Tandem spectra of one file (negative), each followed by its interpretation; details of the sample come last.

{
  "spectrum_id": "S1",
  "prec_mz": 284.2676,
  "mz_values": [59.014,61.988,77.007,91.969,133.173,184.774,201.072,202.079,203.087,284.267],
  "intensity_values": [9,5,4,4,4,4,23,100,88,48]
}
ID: Composition C18H35O2-; not identified further. The selected precursor is its M+1 isotope peak. It comes off at 2.0 min. Energy setting: 40.

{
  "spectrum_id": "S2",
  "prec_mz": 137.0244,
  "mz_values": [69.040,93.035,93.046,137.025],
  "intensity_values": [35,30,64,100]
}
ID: Likely formula C7H6O3 ([M-H]-, ion C7H5O3-). The spectrum may be mixed. It comes off at 2.0 min. Energy setting: 20.

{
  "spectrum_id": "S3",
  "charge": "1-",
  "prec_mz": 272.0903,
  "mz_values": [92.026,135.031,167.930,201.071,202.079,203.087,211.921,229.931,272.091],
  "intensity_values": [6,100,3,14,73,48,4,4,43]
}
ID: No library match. No formula scored well. Fragments with one fitting formula: 135.031 C5H3N4O-, 92.026 C4H2N3-. It comes off at 2.0 min. Energy setting: 40.

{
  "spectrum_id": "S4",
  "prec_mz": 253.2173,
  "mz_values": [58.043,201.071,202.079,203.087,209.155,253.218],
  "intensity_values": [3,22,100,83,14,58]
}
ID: Likely formula C16H30O2 ([M-H]-, ion C16H29O2-). Much of the strong signal is not assigned to this ion. It comes off at 2.1 min. Energy setting: 40.

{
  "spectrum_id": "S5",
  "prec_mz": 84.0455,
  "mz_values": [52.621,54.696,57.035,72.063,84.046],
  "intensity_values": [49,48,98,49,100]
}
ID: Composition C4H6NO-; not identified further. A better scan would help confirm this. It comes off at 2.1 min. Energy setting: 40.

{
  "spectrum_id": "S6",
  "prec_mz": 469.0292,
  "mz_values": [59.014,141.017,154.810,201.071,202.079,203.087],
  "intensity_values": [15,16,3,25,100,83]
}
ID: Probably not a sample metabolite as such: copper adduct ion, CuC15H20NO12-. It comes off at 2.1 min. Energy setting: 40.

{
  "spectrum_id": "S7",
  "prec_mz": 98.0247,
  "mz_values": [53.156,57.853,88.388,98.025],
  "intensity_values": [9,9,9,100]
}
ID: Best ion formula, uncertain: C4H4NO2-. Another ion of the same compound would help confirm this. It comes off at 2.1 min. Energy setting: 40.

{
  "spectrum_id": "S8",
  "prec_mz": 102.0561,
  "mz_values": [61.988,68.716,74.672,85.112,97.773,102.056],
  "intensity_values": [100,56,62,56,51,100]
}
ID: Best ion formula, uncertain: C4H8NO2-. A better scan would help confirm this. Much of the strong signal is not assigned to this ion. The spectrum may be mixed. It comes off at 2.0 min. Energy setting: 50.

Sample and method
Instrument: Thermo Orbitrap Exploris 120
Run type: pooled QC
This injection: material: Tumor cells; chromatography: HILIC; Atlantis Premier BEH Z-HILIC Column (2.1 × 100 mm, 1.7 μm)
Dataset: Metabolic Flux Analysis of Glycolysis and the Pentose Phosphate Pathway Using U-¹³C-Glucose Stable Isotope Tracing in Wild-type and sgTIGAR HT-29 Cl.16E Cells
